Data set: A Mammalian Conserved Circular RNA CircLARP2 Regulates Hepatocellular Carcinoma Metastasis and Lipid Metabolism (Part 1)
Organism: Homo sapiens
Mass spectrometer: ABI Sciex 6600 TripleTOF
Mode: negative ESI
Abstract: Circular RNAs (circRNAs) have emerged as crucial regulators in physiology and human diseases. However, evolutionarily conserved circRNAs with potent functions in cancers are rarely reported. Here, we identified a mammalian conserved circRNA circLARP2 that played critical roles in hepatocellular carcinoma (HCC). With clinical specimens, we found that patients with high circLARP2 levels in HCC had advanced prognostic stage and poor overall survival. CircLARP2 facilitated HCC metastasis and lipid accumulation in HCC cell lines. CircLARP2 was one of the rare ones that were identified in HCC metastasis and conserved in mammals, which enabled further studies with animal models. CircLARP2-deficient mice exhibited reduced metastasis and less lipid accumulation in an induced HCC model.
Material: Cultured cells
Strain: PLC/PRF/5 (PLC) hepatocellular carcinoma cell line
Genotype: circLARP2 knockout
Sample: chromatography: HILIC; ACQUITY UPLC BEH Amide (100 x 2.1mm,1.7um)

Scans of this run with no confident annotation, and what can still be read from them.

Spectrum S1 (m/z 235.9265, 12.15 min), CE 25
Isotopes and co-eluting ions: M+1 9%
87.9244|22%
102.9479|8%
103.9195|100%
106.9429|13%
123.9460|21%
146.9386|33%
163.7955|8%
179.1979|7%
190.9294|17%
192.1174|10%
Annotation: Likely inorganic or metal-containing ion. Estimated probability 0.80.

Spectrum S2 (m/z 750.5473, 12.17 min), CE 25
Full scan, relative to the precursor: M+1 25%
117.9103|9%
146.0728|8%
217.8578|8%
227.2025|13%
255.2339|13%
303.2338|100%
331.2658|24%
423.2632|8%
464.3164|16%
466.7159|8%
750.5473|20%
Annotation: Likely the lipid PE O-38:5 (C43H78NO7P, [M-H]-). Estimated probability 0.86.
Peak assignments: 227.2025 = C14H27O2-; 255.2339 = C16H31O2-; 303.2338 = C20H31O2-; 331.2658 = C22H35O2-; 464.3164 = C23H47NO6P-; 750.5473 = C43H77NO7P- (precursor)

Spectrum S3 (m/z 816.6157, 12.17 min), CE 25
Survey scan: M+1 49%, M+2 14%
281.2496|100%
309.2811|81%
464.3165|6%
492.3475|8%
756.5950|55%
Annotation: Tentatively the lipid PC O-36:2 (C44H86NO7P, [M+HCOO]-). Estimated probability 0.50.
Peak assignments: 281.2496 = C18H33O2-; 309.2811 = C20H37O2-; 464.3165 = C23H47NO6P-; 492.3475 = C25H51NO6P-; 756.5950 = C43H83NO7P- loss of C2H4O2

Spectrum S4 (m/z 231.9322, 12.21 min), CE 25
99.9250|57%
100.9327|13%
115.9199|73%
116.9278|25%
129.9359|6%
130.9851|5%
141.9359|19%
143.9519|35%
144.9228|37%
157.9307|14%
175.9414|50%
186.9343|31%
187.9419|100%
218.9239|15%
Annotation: Likely inorganic or metal-containing ion. Estimated probability 0.80.

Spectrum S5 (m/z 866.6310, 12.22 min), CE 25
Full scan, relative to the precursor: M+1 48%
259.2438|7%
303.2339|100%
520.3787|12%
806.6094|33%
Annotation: Tentatively the lipid PC O-40:5 (C48H88NO7P, [M+HCOO]-). Estimated probability 0.58.
Peak assignments: 259.2438 = C19H31-; 303.2339 = C20H31O2-; 520.3787 = C27H55NO6P-; 806.6094 = C47H85NO7P- loss of C2H4O2

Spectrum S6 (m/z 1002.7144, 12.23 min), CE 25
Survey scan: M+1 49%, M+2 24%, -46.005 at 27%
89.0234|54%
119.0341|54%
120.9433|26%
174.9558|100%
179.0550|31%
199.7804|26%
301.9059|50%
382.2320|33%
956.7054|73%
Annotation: The ion is C54H100NO15-. This scan alone may not settle the call.

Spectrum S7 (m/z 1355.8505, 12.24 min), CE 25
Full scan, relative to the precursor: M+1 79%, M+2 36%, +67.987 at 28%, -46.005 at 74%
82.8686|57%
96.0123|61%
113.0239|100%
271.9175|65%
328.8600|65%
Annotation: Best ion formula, uncertain: C67H123N2O25-. This scan alone may not settle the call. Much of the strong signal is not assigned to this ion.

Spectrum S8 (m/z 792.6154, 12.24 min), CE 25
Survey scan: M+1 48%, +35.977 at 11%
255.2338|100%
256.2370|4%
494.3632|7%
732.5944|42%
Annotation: Tentatively the lipid PC O-34:0 (C42H86NO7P, [M+HCOO]-). Estimated probability 0.68.
Peak assignments: 255.2338 = C16H31O2-; 494.3632 = C25H53NO6P-; 732.5944 = C41H83NO7P- loss of C2H4O2

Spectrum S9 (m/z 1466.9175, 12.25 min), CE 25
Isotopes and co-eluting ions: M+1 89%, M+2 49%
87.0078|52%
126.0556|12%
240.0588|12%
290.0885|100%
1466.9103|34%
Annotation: [M-H]- of C73H133N3O26; a weak lead is GM2 d20:1/22:0, CCCCCCCCCCCCCCCC=CC(O)C(COC1OC(CO)C(OC2OC(CO)C(OC3OC(CO)C(O)C(O)C3NC(C)=O)C(OC3(C(=O)O)CC(O)C(NC(C)=O)C(C(O)C(O)CO)O3)C2O)C(O)C1O)NC(=O)CCCCCCCCCCCCCCCCCCCCC or something close to it. Likely class: Sphingolipids. This scan alone may not settle the call. Estimated probability 0.51.
Peak assignments: 126.0556 = C6H8NO2-; 290.0885 = C11H16NO8-; 1466.9103 = C73H132N3O26- (precursor)
Ranked candidates for C73H133N3O26 [M-H]-: GM2 d18:1/24:0, CCCCCCCCCCCCCC=CC(O)C(COC1OC(CO)C(OC2OC(CO)C(OC3OC(CO)C(O)C(O)C3NC(C)=O)C(OC3(C(=O)O)CC(O)C(NC(C)=O)C(C(O)C(O)CO)O3)C2O)C(O)C1O)NC(=O)CCCCCCCCCCCCCCCCCCCCCCC, p=30%; GM2 d20:1/22:0, CCCCCCCCCCCCCCCC=CC(O)C(COC1OC(CO)C(OC2OC(CO)C(OC3OC(CO)C(O)C(O)C3NC(C)=O)C(OC3(C(=O)O)CC(O)C(NC(C)=O)C(C(O)C(O)CO)O3)C2O)C(O)C1O)NC(=O)CCCCCCCCCCCCCCCCCCCCC, p=12%; something else, p=58%

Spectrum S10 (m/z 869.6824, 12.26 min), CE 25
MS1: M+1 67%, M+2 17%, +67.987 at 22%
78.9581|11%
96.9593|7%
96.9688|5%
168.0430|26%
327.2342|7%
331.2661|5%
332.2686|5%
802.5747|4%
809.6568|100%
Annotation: Tentatively the lipid SM 43:3;O2 (C48H93N2O6P, [M+HCOO]-). Estimated probability 0.73.
Peak assignments: 168.0430 = C4H11NO4P-; 327.2342 = C22H31O2-; 331.2661 = C22H35O2-; 809.6568 = C47H90N2O6P- loss of C2H4O2

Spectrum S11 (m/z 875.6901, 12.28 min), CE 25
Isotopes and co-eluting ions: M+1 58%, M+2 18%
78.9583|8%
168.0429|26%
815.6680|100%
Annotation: Likely the lipid SM 42:1;O3 (C47H95N2O7P, [M+HCOO]-). Estimated probability 0.85.
Peak assignments: 168.0429 = C4H11NO4P-; 815.6680 = C46H92N2O7P- loss of C2H4O2

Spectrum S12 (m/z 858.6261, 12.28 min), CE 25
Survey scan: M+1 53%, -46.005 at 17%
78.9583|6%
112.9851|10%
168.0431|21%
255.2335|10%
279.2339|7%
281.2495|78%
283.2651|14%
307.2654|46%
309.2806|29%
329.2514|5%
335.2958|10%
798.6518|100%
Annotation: The ion is C47H89NO10P-. Estimated probability 0.94.
Peak assignments: 78.9583 = O3P-; 168.0431 = C4H11NO4P-; 255.2335 = C16H31O2-; 279.2339 = C18H31O2-; 281.2495 = C18H33O2-; 283.2651 = C18H35O2-; 307.2654 = C20H35O2-; 309.2806 = C20H37O2-; 335.2958 = C22H39O2-

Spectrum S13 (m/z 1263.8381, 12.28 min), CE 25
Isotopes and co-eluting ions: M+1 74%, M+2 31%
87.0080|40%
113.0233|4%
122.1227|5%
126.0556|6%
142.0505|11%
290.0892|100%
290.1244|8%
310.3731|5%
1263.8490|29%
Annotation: C65H119N2O21-; most likely C65H120N2O21 as [M-H]-. No structure assigned. Likely class: Sphingolipids. Estimated probability 0.92.
Peak assignments: 126.0556 = C6H8NO2-; 142.0505 = C6H8NO3-; 290.0892 = C11H16NO8-; 1263.8490 = C65H119N2O21- (precursor)
Ranked candidates for C65H120N2O21 [M-H]-: GM3 d18:1/24:0, CCCCCCCCCCCCCC=CC(O)C(COC1OC(CO)C(OC2OC(CO)C(O)C(OC3(C(=O)O)CC(O)C(NC(C)=O)C(C(O)C(O)CO)O3)C2O)C(O)C1O)NC(=O)CCCCCCCCCCCCCCCCCCCCCCC, p=28%; GM3 d20:1/22:0, CCCCCCCCCCCCCCCC=CC(O)C(COC1OC(CO)C(OC2OC(CO)C(O)C(OC3(C(=O)O)CC(O)C(NC(C)=O)C(C(O)C(O)CO)O3)C2O)C(O)C1O)NC(=O)CCCCCCCCCCCCCCCCCCCCC, p=10%; something else, p=62%

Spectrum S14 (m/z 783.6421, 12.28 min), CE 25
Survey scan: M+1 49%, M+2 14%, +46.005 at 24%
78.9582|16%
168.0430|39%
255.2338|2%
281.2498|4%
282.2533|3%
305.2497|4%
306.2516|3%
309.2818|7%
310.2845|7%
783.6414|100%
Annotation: Likely the lipid SM 40:2;O2 (C45H89N2O6P, [M-H]-). Estimated probability 0.87.
Peak assignments: 168.0430 = C4H11NO4P-; 255.2338 = C16H31O2-; 281.2498 = C18H33O2-; 305.2497 = C20H33O2-; 309.2818 = C20H37O2-; 783.6414 = C45H88N2O6P- (precursor)

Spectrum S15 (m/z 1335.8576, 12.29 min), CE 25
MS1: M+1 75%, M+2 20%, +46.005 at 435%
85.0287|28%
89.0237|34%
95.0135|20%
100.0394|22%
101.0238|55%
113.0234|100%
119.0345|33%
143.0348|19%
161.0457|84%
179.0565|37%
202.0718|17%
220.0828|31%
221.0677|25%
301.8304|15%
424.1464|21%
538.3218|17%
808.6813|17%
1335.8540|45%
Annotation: Best ion formula, uncertain: C68H123N2O23-. Estimated probability 0.86.
Peak assignments: 95.0135 = C5H3O2-; 101.0238 = C4H5O3-; 119.0345 = C4H7O4-; 143.0348 = C6H7O4-; 161.0457 = C6H9O5-; 179.0565 = C6H11O6-; 202.0718 = C8H12NO5-; 220.0828 = C8H14NO6-; 221.0677 = C8H13O7-; 424.1464 = C16H26NO12-; 1335.8540 = C68H123N2O23- (precursor)

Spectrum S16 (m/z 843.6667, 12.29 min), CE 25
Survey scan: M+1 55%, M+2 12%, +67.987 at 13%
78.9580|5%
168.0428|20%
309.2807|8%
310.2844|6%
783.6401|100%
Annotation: Likely the lipid SM 41:2;O2 (C46H91N2O6P, [M+HCOO]-). Estimated probability 0.86.
Peak assignments: 168.0428 = C4H11NO4P-; 309.2807 = C20H37O2-; 783.6401 = C45H88N2O6P- loss of C2H4O2

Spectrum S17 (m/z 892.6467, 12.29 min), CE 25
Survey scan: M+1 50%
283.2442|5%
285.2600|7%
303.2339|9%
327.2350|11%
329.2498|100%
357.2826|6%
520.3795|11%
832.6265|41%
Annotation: Tentatively the lipid PC O-42:6 (C50H90NO7P, [M+HCOO]-). Estimated probability 0.57.
Peak assignments: 283.2442 = C21H31-; 285.2600 = C21H33-; 303.2339 = C20H31O2-; 327.2350 = C22H31O2-; 329.2498 = C22H33O2-; 520.3795 = C27H55NO6P-; 832.6265 = C49H87NO7P- loss of C2H4O2

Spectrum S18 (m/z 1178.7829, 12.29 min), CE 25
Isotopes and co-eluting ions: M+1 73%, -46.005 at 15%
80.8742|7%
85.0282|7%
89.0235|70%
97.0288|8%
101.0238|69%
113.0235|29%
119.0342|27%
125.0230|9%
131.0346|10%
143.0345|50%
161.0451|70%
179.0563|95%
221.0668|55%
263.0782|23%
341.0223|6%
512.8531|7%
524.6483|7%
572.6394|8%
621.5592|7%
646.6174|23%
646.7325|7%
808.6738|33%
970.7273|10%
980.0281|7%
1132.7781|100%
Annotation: Best ion formula, uncertain: C61H112NO20-. Likely class: Sphingolipids. This ion alone may not settle the call. Estimated probability 0.87.
Peak assignments: 97.0288 = C5H5O2-; 101.0238 = C4H5O3-; 131.0346 = C5H7O4-; 143.0345 = C6H7O4-; 161.0451 = C6H9O5-; 179.0563 = C6H11O6-; 221.0668 = C8H13O7-; 263.0782 = C10H15O8-; 341.0223 = C6H13O16-; 1132.7781 = C60H110NO18- loss of CH2O2

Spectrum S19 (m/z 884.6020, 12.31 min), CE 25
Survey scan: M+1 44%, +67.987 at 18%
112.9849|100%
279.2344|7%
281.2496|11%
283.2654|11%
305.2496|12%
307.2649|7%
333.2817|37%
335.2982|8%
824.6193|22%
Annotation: The ion is C46H88NNaO11P-. This ion alone may not settle the call.
